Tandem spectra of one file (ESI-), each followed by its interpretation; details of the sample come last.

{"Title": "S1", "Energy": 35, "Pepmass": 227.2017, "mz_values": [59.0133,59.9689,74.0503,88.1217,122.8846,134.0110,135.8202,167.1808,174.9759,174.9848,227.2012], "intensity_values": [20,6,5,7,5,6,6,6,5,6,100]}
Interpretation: The ion is C14H27O2-. tR 3.3 min.

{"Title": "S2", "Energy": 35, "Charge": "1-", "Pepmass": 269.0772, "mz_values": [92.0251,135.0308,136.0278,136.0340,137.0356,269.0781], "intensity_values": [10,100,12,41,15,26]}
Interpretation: Unassigned. tR 3.2 min.

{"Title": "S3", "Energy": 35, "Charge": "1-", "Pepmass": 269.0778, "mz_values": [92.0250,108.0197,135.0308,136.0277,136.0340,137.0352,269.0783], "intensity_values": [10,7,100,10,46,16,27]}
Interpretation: Unassigned. tR 3.3 min.

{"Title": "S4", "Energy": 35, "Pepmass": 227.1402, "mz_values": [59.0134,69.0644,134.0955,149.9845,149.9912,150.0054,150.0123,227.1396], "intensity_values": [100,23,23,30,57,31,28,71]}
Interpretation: Ion formula probably C11H19N2O3-. The spectrum may be mixed. tR 3.2 min.

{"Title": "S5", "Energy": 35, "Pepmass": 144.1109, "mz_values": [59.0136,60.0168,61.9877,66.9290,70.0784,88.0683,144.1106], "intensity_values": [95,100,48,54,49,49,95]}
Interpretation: The ion is C8H15O2-. What was isolated is the M+1 isotope of that ion. tR 3.2 min.

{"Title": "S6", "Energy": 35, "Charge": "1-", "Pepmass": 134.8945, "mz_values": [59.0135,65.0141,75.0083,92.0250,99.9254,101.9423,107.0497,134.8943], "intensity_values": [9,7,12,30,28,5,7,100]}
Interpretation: Not annotated. The spectrum may be mixed. tR 3.3 min.

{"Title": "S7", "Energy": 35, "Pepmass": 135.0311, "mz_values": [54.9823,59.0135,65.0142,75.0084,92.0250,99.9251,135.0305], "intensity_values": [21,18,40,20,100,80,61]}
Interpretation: Ion formula probably C5H3N4O-. A better scan would help confirm this. (p = 0.83) The spectrum may be mixed. tR 3.2 min.
Peak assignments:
  65.0142 C3HN2- (loss of C2H2N2O)
  92.0250 C4H2N3- (loss of HNCO)
  135.0305 precursor

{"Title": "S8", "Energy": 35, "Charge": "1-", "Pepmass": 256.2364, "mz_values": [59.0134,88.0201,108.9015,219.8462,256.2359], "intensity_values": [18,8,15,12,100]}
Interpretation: The ion is C16H31O2-. What was isolated is the M+1 isotope of that ion. tR 3.2 min.

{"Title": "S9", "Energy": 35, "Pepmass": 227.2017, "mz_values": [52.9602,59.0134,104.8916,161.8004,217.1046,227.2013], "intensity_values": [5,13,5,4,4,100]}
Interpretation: C14H27O2-; most likely C14H28O2 as [M-H]-. No structure assigned. tR 3.2 min.

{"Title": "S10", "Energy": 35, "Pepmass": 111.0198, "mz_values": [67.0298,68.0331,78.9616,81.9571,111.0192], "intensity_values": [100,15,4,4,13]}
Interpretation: Ion formula probably C4H3N2O2-. (p = 0.68) The spectrum may be mixed. tR 3.2 min.
Peak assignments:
  67.0298 C3H3N2- (loss of CO2)
  111.0192 precursor

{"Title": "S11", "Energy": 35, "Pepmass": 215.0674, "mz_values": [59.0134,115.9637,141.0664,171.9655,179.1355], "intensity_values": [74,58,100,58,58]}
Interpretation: The ion is C8H11N2O5-. A better scan would help confirm this. Much of the strong signal is not assigned to this ion. tR 3.2 min.

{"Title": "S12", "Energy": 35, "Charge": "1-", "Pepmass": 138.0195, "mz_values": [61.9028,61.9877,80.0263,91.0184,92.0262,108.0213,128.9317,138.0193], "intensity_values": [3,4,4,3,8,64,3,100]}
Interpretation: C6H4NO3-; most likely C6H5NO3 as [M-H]-. No structure assigned. tR 3.2 min.

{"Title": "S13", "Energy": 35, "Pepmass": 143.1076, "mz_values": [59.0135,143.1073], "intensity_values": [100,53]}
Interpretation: C8H15O2-; most likely C8H16O2 as [M-H]-. No structure assigned. (p = 0.74). tR 3.2 min.
Peak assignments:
  59.0135 C2H3O2- (loss of C6H12)
  143.1073 precursor
Ranked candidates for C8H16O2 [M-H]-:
  Hexyl acetate, CCCCCCOC(C)=O, p=0.25
  not listed, p=0.75

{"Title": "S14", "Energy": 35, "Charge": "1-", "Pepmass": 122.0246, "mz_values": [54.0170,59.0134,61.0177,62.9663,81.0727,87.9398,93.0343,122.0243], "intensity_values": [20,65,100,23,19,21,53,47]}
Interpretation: Ion formula probably C6H4NO2-. A better scan would help confirm this. tR 3.3 min.

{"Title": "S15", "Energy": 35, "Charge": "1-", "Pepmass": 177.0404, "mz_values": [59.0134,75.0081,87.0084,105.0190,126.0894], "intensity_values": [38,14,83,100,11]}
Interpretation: The ion is C6H9O6-. A better scan would help confirm this. (p = 0.98). tR 3.2 min.
Peak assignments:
  59.0134 C2H3O2- (loss of C4H6O4)
  75.0081 C2H3O3- (loss of C4H6O3)
  87.0084 C3H3O3- (loss of C3H6O3)
  105.0190 C3H5O4- (loss of C3H4O2)

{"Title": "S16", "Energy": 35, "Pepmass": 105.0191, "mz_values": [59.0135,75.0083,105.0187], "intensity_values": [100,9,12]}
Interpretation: Ion formula probably C3H5O4-. (p = 0.89). tR 3.2 min.
Peak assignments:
  59.0135 C2H3O2- (loss of CH2O2)
  75.0083 C2H3O3- (loss of CH2O)
  105.0187 precursor

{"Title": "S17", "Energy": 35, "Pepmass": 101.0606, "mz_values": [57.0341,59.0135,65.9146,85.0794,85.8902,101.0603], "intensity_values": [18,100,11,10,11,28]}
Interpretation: C5H9O2-; most likely C5H10O2 as [M-H]-. No structure assigned. (p = 0.71). tR 3.3 min.
Peak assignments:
  57.0341 C3H5O- (loss of C2H4O)
  59.0135 C2H3O2- (loss of C3H6)
  101.0603 precursor

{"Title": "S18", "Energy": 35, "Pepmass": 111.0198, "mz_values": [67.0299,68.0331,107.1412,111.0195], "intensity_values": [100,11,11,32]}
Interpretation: Ion formula probably C4H3N2O2-. A better scan would help confirm this. (p = 0.89) The spectrum may be mixed. tR 3.3 min.
Peak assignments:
  67.0299 C3H3N2- (loss of CO2)
  111.0195 precursor

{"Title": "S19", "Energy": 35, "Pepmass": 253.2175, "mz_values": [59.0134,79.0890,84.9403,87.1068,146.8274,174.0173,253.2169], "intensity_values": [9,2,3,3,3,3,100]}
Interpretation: Ion formula probably C16H29O2-. tR 3.2 min.

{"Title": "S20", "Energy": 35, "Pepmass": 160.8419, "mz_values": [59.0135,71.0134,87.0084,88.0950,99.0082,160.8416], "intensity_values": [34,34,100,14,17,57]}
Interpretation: Unassigned. tR 3.3 min.

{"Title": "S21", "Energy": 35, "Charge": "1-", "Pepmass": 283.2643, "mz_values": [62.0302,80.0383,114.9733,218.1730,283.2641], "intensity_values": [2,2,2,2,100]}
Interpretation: Ion formula probably C18H35O2-. tR 3.2 min.

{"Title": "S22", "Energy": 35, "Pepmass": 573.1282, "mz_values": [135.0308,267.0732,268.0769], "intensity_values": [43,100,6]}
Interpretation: No annotation. The spectrum may be mixed. tR 3.3 min.

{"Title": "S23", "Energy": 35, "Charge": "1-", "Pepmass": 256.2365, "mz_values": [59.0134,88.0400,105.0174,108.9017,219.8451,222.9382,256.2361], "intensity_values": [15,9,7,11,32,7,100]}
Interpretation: The ion is C16H31O2-. What was isolated is the M+1 isotope of that ion. tR 3.3 min.

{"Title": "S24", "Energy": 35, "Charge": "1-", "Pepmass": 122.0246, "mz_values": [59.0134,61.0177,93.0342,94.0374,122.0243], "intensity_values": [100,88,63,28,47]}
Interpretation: Ion formula probably C6H4NO2-. A better scan would help confirm this. tR 3.2 min.

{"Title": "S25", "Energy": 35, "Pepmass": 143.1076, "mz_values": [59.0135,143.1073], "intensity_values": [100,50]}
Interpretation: C8H15O2-; most likely C8H16O2 as [M-H]-. No structure assigned. (p = 0.75). tR 3.3 min.
Peak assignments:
  59.0135 C2H3O2- (loss of C6H12)
  143.1073 precursor
Ranked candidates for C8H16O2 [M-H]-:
  Hexyl acetate, CCCCCCOC(C)=O, p=0.25
  not listed, p=0.75

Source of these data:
Organism: Vibrio cholerae
Mass spectrometer: Thermo Fusion Orbitrap
Study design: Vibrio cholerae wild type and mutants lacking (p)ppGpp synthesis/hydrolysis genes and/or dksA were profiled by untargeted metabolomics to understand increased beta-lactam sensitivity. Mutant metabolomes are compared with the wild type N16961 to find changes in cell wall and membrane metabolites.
Sample: method: hilic neg; material: bacterial cells; strain: N16961 background; factor: mutanat; sample source: Bacterial origin
Dataset: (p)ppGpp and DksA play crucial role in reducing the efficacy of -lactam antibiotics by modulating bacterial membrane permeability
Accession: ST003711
